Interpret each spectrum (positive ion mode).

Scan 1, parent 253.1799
69.0706;26 C5H9+ loss of C10H16O3
83.0862;24 C6H11+ loss of C9H14O3
95.0860;31 C7H11+ loss of C8H14O3
107.0858;31 C8H11+ loss of C7H14O3
109.0650;23 C7H9O+ loss of C8H16O2
109.1015;48 C8H13+ loss of C7H12O3
121.1014;26
123.0807;48
137.0961;27
149.1325;26 C11H17+ loss of C4H8O3
177.1272;23 C12H17O+ loss of C3H8O2
195.1013;32 C11H15O3+ loss of C4H10
198.0806;100
253.1796;35 C15H25O3+ (precursor)
Identity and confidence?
Composition C15H25O3+; not identified further. Elutes at 9.6 min.

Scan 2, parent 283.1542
69.0707;36 C5H9+
95.0861;64 C7H11+ loss of C8H12O5
97.0653;49 C6H9O+ loss of C9H14O4
109.0650;41 C7H9O+ loss of C8H14O4
109.1015;99 C8H13+ loss of C7H10O5
111.0807;43 C7H11O+ loss of C8H12O4
113.0601;34 C6H9O2+ loss of C9H14O3
123.0806;100
137.0961;89
155.1066;37 C9H15O2+ loss of C6H8O3
219.1735;43
237.1842;36
247.1691;71
265.1799;39
Best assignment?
C15H23O5+; most likely C15H22O5 as [M+H]+. No structure assigned. Elutes at 9.7 min.
Chance of each structure for C15H22O5 [M+H]+: artemisinin, CC1CCC2C(C)C(=O)OC3OC4(C)CCC1C32OO4 0.44 | CC(C=CC1(O)C2(C)COC1(C)CC(O)C2)=CC(=O)O 0.04 | other 0.52

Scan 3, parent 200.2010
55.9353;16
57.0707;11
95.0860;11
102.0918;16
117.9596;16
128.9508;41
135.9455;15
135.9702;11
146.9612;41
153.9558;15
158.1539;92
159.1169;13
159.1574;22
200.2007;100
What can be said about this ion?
C12H26NO+; most likely C12H25NO as [M+H]+. No structure assigned. Elutes at 9.7 min.

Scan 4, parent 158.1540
57.0708;10 C4H9+ loss of C5H11NO
69.0705;1
94.9440;1
95.0860;3 C7H11+ loss of C2H9NO
97.0653;2
99.0444;2
102.0918;36 C5H12NO+ loss of C4H8
103.0949;2
117.0701;10
117.9598;4
131.0855;3
135.9701;2
144.0933;2
158.1539;100 C9H20NO+ (precursor)
Annotation?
C9H20NO+; most likely C9H19NO as [M+H]+. No structure assigned. This scan alone may not settle the call. Elutes at 9.7 min.

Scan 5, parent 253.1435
69.0706;34 C5H9+ loss of C9H12O4
83.0861;26 C6H11+ loss of C8H10O4
95.0860;31 C7H11+ loss of C7H10O4
107.0859;34 C8H11+ loss of C6H10O4
109.1015;45 C8H13+ loss of C6H8O4
121.1013;35
123.0806;57
137.0959;28
149.1324;26 C11H17+ loss of C3H4O4
177.1273;27 C12H17O+ loss of C2H4O3
193.1221;25 C12H17O2+ loss of C2H4O2
195.1012;39 C11H15O3+ loss of C3H6O
198.0806;100
253.1422;51 C14H21O4+ (precursor)
Best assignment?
Tentative composition C14H21O4+. Elutes at 9.7 min.

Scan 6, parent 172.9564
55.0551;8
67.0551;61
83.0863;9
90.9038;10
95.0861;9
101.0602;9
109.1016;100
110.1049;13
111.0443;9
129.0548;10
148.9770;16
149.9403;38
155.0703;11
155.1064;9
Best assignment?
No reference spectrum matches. No confident formula. Elutes at 9.7 min.

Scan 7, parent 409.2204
89.0601;27 C4H9O2+
95.0861;46 C7H11+
97.0652;42 C6H9O+
99.0447;27 C5H7O2+
109.1015;55 C8H13+
113.0600;33 C6H9O2+
121.1015;30
123.0417;32 C5H8NaO2+
123.0807;93
123.1167;35
137.0963;31
177.0890;27 C9H14NaO2+
237.1100;34 C11H18NaO4+ loss of C9H16O3
409.2183;100 C20H34NaO7+ (precursor)
Which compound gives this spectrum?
Tentative composition C20H34NaO7+. Another ion of the same compound would help confirm this. Elutes at 9.8 min.

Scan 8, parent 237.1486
107.0861;30 C8H11+ loss of C6H10O3
109.1016;47 C8H13+ loss of C6H8O3
121.1014;37
123.0807;43
137.0961;63
159.1168;28 C12H15+ loss of C2H6O3
172.9899;100
177.1274;30 C12H17O+ loss of C2H4O2
179.1068;93 C11H15O2+ loss of C3H6O
191.0005;58
191.1432;46 C13H19O+ loss of CH2O2
196.0058;57
219.1380;27 C14H19O2+ loss of H2O
237.1482;45 C14H21O3+ (precursor)
Annotation?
C14H21O3+; most likely C14H20O3 as [M+H]+. No structure assigned. Elutes at 9.8 min.

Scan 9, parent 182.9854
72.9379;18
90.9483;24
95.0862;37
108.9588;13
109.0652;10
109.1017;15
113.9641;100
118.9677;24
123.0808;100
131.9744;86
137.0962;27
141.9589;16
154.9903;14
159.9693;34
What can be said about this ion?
Reads as inorganic or metal-containing ion. Elutes at 9.8 min.

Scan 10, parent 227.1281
69.0708;21 C5H9+ loss of C7H10O4
81.0706;21 C6H9+ loss of C6H10O4
83.0863;22 C6H11+ loss of C6H8O4
95.0862;34 C7H11+ loss of C5H8O4
107.0861;24 C8H11+ loss of C4H8O4
109.0653;32 C7H9O+ loss of C5H10O3
109.1017;22 C8H13+ loss of C4H6O4
113.0603;22 C6H9O2+ loss of C6H10O2
121.1014;41
123.0807;100
149.0963;29 C10H13O+ loss of C2H6O3
167.1067;27 C10H15O2+ loss of C2H4O2
169.0861;31 C9H13O3+ loss of C3H6O
186.1852;22
Which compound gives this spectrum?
C12H19O4+; most likely C12H18O4 as [M+H]+. No structure assigned. Elutes at 9.8 min.

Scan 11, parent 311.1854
69.0707;62 C5H9+
81.0707;40 C6H9+
83.0863;73 C6H11+
95.0861;62 C7H11+
97.0653;57 C6H9O+
107.0860;41 C8H11+
109.1015;85 C8H13+
111.0809;46 C7H11O+
113.0600;39 C6H9O2+ loss of C9H19NaO3
121.1014;43
123.0806;100
123.1171;39
125.0962;39
137.0960;51
Best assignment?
Tentative composition C15H28NaO5+. Another ion of the same compound would help confirm this. Elutes at 9.8 min.

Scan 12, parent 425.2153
69.0706;18 C5H9+
83.0864;21 C6H11+
89.0603;25 C4H9O2+
95.0860;22 C7H11+
97.0651;29 C6H9O+
99.0446;21 C5H7O2+
109.0650;20 C7H9O+
109.1014;26 C8H13+
113.0598;22 C6H9O2+
121.1010;27
123.0417;28 C5H8NaO2+
123.0807;52
123.1172;20
409.1063;100
Which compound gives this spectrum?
Tentative composition C20H34NaO8+. The call may need more than this one scan. Elutes at 9.9 min.

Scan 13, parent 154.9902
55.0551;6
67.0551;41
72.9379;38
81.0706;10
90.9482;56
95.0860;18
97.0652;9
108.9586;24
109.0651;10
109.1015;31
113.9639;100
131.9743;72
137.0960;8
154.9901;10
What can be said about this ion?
Likely iron adduct ion: FeC4H7N2O+. Elutes at 9.9 min.

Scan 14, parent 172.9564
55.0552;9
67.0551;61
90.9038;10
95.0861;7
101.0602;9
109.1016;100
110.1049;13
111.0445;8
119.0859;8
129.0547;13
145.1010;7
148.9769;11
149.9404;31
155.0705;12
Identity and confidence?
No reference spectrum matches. No confident formula. Elutes at 9.9 min.

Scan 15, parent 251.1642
95.0861;34 C7H11+ loss of C8H12O3
98.9848;25
107.0861;22 C8H11+ loss of C7H12O3
109.1017;38 C8H13+ loss of C7H10O3
113.0600;21 C6H9O2+ loss of C9H14O
119.0858;22 C9H11+ loss of C6H12O3
121.1014;33
123.0807;100
137.0962;21
191.1430;22 C13H19O+ loss of C2H4O2
193.0840;44
193.1219;22 C12H17O2+ loss of C3H6O
233.1540;22 C15H21O2+ loss of H2O
251.1643;46 C15H23O3+ (precursor)
Identity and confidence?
C15H23O3+; most likely C15H22O3 as [M+H]+. No structure assigned. Elutes at 9.9 min.

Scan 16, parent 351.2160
69.0708;30 C5H9+
95.0861;36 C7H11+
97.0654;25 C6H9O+
99.0445;19 C5H7O2+
107.0858;25 C8H11+
109.1016;41 C8H13+
113.0600;21 C6H9O2+
121.1015;28
123.0807;100
123.1170;21
137.0960;35
293.1357;32
329.1405;39
351.2153;36 C20H31O5+ (precursor)
What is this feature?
C20H31O5+; most likely C20H30O5 as [M+H]+. No structure assigned. This scan alone may not settle the call. Elutes at 9.9 min.

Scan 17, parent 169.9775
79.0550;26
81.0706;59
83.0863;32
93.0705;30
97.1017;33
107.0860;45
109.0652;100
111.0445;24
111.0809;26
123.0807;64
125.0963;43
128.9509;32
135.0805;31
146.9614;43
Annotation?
Reads as inorganic or metal-containing ion. This scan alone may not settle the call. Elutes at 9.9 min.

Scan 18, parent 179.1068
93.0704;9 C7H9+ loss of C4H6O2
95.0861;18 C7H11+ loss of C4H4O2
109.1017;14 C8H13+ loss of C3H2O2
119.0858;15 C9H11+ loss of C2H4O2
121.0651;14 C8H9O+ loss of C3H6O
121.1015;29
123.0807;10
133.1014;19 C10H13+ loss of CH2O2
136.0884;10
137.0961;100
155.9747;10
161.0961;23 C11H13O+ loss of H2O
162.1275;11
179.1067;94 C11H15O2+ (precursor)
Annotation?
C11H15O2+; most likely C11H14O2 as [M+H]+. No structure assigned. Class: Organooxygen compounds. Elutes at 9.9 min.
Chance of each structure for C11H14O2 [M+H]+: 3-acetyl-2,4,4-trimethylcyclohexa-2,5-dien-1-one, CC(=O)C1=C(C)C(=O)C=CC1(C)C 0.16 | 2,6-dimethyl-6-(2-oxopropyl)cyclohexa-2,4-dien-1-one, CC(=O)CC1(C)C=CC=C(C)C1=O 0.10 | 5-acetyl-4,6,6-trimethylcyclohexa-2,4-dien-1-one, CC(=O)C1=C(C)C=CC(=O)C1(C)C 0.07 | other 0.67

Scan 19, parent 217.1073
55.0552;14 C4H7+ loss of C6H10O5
83.0499;18 C5H7O+ loss of C5H10O4
89.0603;13 C4H9O2+ loss of C6H8O3
101.0602;15 C5H9O2+ loss of C5H8O3
111.0445;46 C6H7O2+ loss of C4H10O3
123.0244;21
129.0547;32 C6H9O3+ loss of C4H8O2
151.9380;12
153.9371;9
155.0703;100 C8H11O3+ loss of C2H6O2
159.1169;12
173.0810;73 C8H13O4+ loss of C2H4O
175.1119;15
217.1068;74 C10H17O5+ (precursor)
What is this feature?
Tentatively Lactone G (AA-DEG), O=C1CCCCC(=O)OCCOCCO1 or a related isomer (C10H16O5, [M+H]+). Elutes at 9.9 min.
Chance of each structure for C10H16O5 [M+H]+: Lactone G (AA-DEG), O=C1CCCCC(=O)OCCOCCO1 0.39 | other 0.61

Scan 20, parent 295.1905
57.0708;12 C4H9+
69.0707;10 C5H9+
83.0863;8 C6H11+
95.0862;14 C7H11+
97.0290;8 C5H5O2+ loss of C10H23NaO2
99.0446;9 C5H7O2+ loss of C10H21NaO2
107.0860;10 C8H11+ loss of C7H17NaO4
109.1017;20 C8H13+ loss of C7H15NaO4
121.1015;9
123.0808;19
133.0649;100 C9H9O+ loss of C6H19NaO3
134.0681;9
137.0961;8
149.1328;9 C11H17+ loss of C4H11NaO4
Identity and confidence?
Tentative composition C15H28NaO4+. Elutes at 10.0 min.

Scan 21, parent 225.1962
69.0708;10 C5H9+ loss of C8H16N2O
81.0707;9 C6H9+ loss of C7H16N2O
83.0862;17 C6H11+ loss of C7H14N2O
95.0861;16 C7H11+ loss of C6H14N2O
100.1126;36 C6H14N+ loss of C7H11NO
107.0860;10 C8H11+ loss of C5H14N2O
109.1017;15 C8H13+ loss of C5H12N2O
111.0446;9
121.1015;11
123.0808;16
137.0961;17
143.1181;10 C7H15N2O+ loss of C6H10
165.0911;16
225.1964;100 C13H25N2O+ (precursor)
Annotation?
Tentatively Dicyclohexylurea, O=C(NC1CCCCC1)NC1CCCCC1 or a related isomer (C13H24N2O, [M+H]+). Elutes at 10.0 min.

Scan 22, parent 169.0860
79.0550;12 C6H7+ loss of C3H6O3
81.0707;51 C6H9+ loss of C3H4O3
95.0862;13 C7H11+ loss of C2H2O3
107.0861;15 C8H11+ loss of CH2O3
109.0653;100 C7H9O+ loss of C2H4O2
109.1017;11
111.0445;18 C6H7O2+ loss of C3H6O
123.0808;60
123.1170;15
125.0964;13
127.0756;12 C7H11O2+ loss of C2H2O
128.9510;16
146.9615;19
169.0865;20 C9H13O3+ (precursor)
What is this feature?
C9H13O3+; most likely C9H12O3 as [M+H]+. No structure assigned. Elutes at 10.0 min.
Chance of each structure for C9H12O3 [M+H]+: 3-methyl-2-(3-oxobutyl)-2H-furan-5-one, CC(=O)CCC1OC(=O)C=C1C 0.13 | 3,5-dimethyl-5-(2-oxopropyl)furan-2-one, CC(=O)CC1(C)C=C(C)C(=O)O1 0.13 | CC(=O)CCC1=C(C)COC1=O (in silico) 0.05 | other 0.69

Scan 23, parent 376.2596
57.0709;8 C4H9+ (*C(C)(C)C)
95.0862;2 C7H11+
97.0654;3 C6H9O+
99.0446;2 C5H7O2+
109.0654;2 C7H9O+
109.1014;2 C8H13+
113.0599;3 C6H9O2+
123.0807;4
209.1285;6 C11H17N2O2+ loss of C10H17NO
275.1756;3 C16H23N2O2+ (*c1cc(NC(=O)C(C)(C)C)cc(NC(=O)C(C)(C)C)c1)
292.2019;7 C16H26N3O2+ (*Nc1cc(NC(=O)C(C)(C)C)cc(NC(=O)C(C)(C)C)c1)
293.1847;7 C16H25N2O3+ loss of C5H9N
302.1863;13 C17H24N3O2+ loss of C4H10O
376.2595;100 C21H34N3O3+ (precursor)
Identity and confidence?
Likely CC(C)(C)C(=O)Nc1cc(NC(=O)C(C)(C)C)cc(NC(=O)C(C)(C)C)c1 (C21H33N3O3, [M+H]+). Elutes at 10.0 min.
Chance of each structure for C21H33N3O3 [M+H]+: CC(C)(C)C(=O)Nc1cc(NC(=O)C(C)(C)C)cc(NC(=O)C(C)(C)C)c1 0.71 | other 0.29

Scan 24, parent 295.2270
57.0709;10 C4H9+
69.0708;10 C5H9+
85.0292;8 C4H5O2+
95.0862;13 C7H11+
99.0447;9 C5H7O2+ loss of C13H24O
107.0860;12 C8H11+ loss of C10H20O3
109.1016;18 C8H13+ loss of C10H18O3
121.1015;10
123.0808;20
123.1170;8
133.0650;100 C9H9O+ loss of C9H22O2
134.0684;8
137.0961;8
149.1328;8 C11H17+ loss of C7H14O3
Best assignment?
C18H31O3+; most likely C18H30O3 as [M+H]+. No structure assigned. Elutes at 10.0 min.

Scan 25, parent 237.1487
95.0862;46 C7H11+ loss of C7H10O3
107.0860;52 C8H11+ loss of C6H10O3
109.1016;68 C8H13+ loss of C6H8O3
121.1015;59
123.0807;57
137.0962;99
172.9897;97
177.1276;48 C12H17O+ loss of C2H4O2
179.1068;100 C11H15O2+ loss of C3H6O
179.1427;44 C12H19O+ loss of C2H2O2
191.0005;63
191.1431;77 C13H19O+ loss of CH2O2
196.0058;64
237.1486;52 C14H21O3+ (precursor)
Annotation?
C14H21O3+; most likely C14H20O3 as [M+H]+. No structure assigned. Elutes at 10.0 min.

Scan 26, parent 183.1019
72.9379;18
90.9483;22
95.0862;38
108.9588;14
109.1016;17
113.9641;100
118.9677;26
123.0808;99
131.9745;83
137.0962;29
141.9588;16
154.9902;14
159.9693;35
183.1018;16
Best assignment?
C10H15O3+; most likely C10H14O3 as [M+H]+. No structure assigned. Much of the strong signal is not assigned to this ion. Elutes at 10.0 min.

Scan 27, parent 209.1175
72.0817;47
95.0862;28 C7H11+ loss of C5H6O3
107.0862;38 C8H11+ loss of C4H6O3
109.0653;25 C7H9O+ loss of C5H8O2
121.1015;45
123.0809;28
135.0807;30 C9H11O+ loss of C3H6O2
135.1170;52
136.0429;100
149.0963;33 C10H13O+ loss of C2H4O2
151.0755;30 C9H11O2+ loss of C3H6O
163.1118;33 C11H15O+ loss of CH2O2
167.1068;40 C10H15O2+ loss of C2H2O
209.1165;48 C12H17O3+ (precursor)
What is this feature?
Composition C12H17O3+; not identified further. Elutes at 10.0 min.

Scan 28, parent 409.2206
69.0708;29 C5H9+
81.0706;24 C6H9+
95.0863;39 C7H11+
97.0654;35 C6H9O+
99.0445;28 C5H7O2+
107.0860;31 C8H11+
109.1018;63 C8H13+
121.1015;33
123.0419;37 C5H8NaO2+
123.0809;97
123.1171;24
137.0963;36
237.1097;36 C11H18NaO4+ loss of C9H16O3
409.2184;100 C20H34NaO7+ (precursor)
Annotation?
Tentative composition C20H34NaO7+. Elutes at 10.0 min.

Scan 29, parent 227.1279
81.0707;26 C6H9+ loss of C6H10O4
83.0863;25 C6H11+ loss of C6H8O4
95.0861;36 C7H11+ loss of C5H8O4
107.0860;21 C8H11+ loss of C4H8O4
109.0653;31 C7H9O+ loss of C5H10O3
109.1018;22 C8H13+ loss of C4H6O4
113.0600;22 C6H9O2+ loss of C6H10O2
121.1015;43
123.0807;100
149.0963;38 C10H13O+ loss of C2H6O3
167.1070;25 C10H15O2+ loss of C2H4O2
169.0860;36 C9H13O3+ loss of C3H6O
186.1854;25
227.1260;20 C12H19O4+ (precursor)
What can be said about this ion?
C12H19O4+; most likely C12H18O4 as [M+H]+. No structure assigned. Elutes at 10.0 min.

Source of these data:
Source given for the study: environmental samples
Sample metadata: extract: PPL solid-phase extraction; method: laboratory 12
Dataset: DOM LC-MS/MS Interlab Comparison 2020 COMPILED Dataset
Tags: Dissolved Organic Matter, interlab comparison
